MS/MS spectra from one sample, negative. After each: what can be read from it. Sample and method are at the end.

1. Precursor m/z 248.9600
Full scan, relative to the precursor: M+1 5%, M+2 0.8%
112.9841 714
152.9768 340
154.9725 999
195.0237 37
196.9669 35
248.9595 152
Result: Reads as inorganic or metal-containing ion. Estimated probability 0.80. tR 26.4 min. Collision energy 21.5.

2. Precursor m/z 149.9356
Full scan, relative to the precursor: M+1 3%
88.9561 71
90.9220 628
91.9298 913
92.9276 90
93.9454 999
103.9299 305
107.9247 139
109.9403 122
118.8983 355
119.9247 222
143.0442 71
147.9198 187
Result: Reads as inorganic or metal-containing ion. Estimated probability 0.80. tR 26.4 min. Collision energy 21.5.

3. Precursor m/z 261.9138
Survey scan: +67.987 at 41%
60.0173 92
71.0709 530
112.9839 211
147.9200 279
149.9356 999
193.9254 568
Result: Reads as inorganic or metal-containing ion. Estimated probability 0.80. tR 26.4 min. Collision energy 21.5.

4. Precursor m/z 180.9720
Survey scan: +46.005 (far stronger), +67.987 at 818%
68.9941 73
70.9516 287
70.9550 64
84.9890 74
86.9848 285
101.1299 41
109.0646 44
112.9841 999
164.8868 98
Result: Reads as inorganic or metal-containing ion. Estimated probability 0.80. tR 26.4 min. Collision energy 21.5.

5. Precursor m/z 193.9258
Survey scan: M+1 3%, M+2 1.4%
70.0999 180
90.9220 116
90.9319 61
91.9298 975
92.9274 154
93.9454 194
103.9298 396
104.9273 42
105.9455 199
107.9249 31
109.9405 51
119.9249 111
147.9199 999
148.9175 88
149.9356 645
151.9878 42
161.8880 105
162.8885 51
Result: Reads as inorganic or metal-containing ion. Estimated probability 0.80. tR 26.4 min. Collision energy 21.5.

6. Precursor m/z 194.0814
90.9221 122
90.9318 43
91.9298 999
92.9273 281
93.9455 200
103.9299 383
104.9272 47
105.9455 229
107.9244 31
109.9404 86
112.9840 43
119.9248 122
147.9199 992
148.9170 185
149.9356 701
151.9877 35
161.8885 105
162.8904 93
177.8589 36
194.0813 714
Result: Reads as inorganic or metal-containing ion. Estimated probability 0.80. The spectrum may be mixed. tR 26.4 min. Collision energy 21.5.

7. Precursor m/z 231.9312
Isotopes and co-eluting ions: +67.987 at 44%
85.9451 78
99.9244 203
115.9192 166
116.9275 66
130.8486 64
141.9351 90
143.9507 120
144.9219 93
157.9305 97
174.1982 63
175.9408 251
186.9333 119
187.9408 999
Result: Reads as inorganic or metal-containing ion. Estimated probability 0.80. tR 26.4 min. Collision energy 21.5.

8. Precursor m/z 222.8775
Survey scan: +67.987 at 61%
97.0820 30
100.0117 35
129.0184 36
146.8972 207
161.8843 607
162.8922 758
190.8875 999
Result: Reads as inorganic or metal-containing ion. Estimated probability 0.80. tR 26.4 min. Collision energy 21.5.

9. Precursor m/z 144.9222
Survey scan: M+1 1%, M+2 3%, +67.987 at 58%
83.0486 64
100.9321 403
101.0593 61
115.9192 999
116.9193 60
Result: Reads as inorganic or metal-containing ion. Estimated probability 0.80. tR 26.3 min. Collision energy 21.5.

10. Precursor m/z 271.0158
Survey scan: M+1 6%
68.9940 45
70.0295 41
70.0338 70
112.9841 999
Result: Reads as inorganic or metal-containing ion. Estimated probability 0.80. tR 26.4 min. Collision energy 21.5.

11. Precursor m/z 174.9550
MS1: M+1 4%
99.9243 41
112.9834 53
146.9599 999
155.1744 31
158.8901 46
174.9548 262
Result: Tentative composition C4ClN2O4-. Estimated probability 0.63. tR 26.4 min. Collision energy 21.5.
Annotated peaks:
  146.9599: C3ClN2O3- (loss of CO)
  174.9548: C4ClN2O4- precursor
Ranked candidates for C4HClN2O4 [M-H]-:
  1-chloro-1,3-diazinane-2,4,5,6-tetrone, O=C1NC(=O)N(Cl)C(=O)C1=O, p=0.13
  O=C1NC(=O)C(=O)N(Cl)C1=O (in silico), p=0.09
  none of these, p=0.78

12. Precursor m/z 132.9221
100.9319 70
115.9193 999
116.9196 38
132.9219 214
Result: Reads as inorganic or metal-containing ion. A better scan would help confirm this. Estimated probability 0.78. tR 26.4 min. Collision energy 21.5.

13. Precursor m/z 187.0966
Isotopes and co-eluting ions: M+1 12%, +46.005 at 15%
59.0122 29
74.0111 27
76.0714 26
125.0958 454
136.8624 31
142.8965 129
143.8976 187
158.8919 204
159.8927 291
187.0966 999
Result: Reads as inorganic or metal-containing ion. A better scan would help confirm this. Estimated probability 0.78. tR 26.4 min. Collision energy 21.5.

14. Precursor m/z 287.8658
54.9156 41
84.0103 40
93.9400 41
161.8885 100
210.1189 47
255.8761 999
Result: Reads as inorganic or metal-containing ion. Estimated probability 0.65. tR 26.3 min. Collision energy 21.5.

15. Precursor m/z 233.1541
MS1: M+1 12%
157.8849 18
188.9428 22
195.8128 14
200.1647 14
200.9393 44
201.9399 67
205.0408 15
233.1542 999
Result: Reads as inorganic or metal-containing ion. A better scan would help confirm this. Estimated probability 0.78. tR 26.4 min. Collision energy 21.5.

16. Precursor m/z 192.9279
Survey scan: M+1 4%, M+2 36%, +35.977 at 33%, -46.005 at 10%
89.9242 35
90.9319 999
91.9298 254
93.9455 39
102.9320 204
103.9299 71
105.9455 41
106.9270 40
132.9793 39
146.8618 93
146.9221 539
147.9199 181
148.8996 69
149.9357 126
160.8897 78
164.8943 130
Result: Reads as inorganic or metal-containing ion. Estimated probability 0.80. tR 26.4 min. Collision energy 21.5.

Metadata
Source: Solanum lycopersicum
MS platform: Thermo Q Exactive Plus Orbitrap
Sample metadata: strain: Moneymaker; method: C30 reversed phase, negative mode; treatment: hypoxia (48 h waterlogging); material: roots; extract: isopropanol/chloroform/methanol lipid extraction; chromatography: Reversed phase; Thermo Accucore C30 (150 x 2.1mm,2.6um)
Project: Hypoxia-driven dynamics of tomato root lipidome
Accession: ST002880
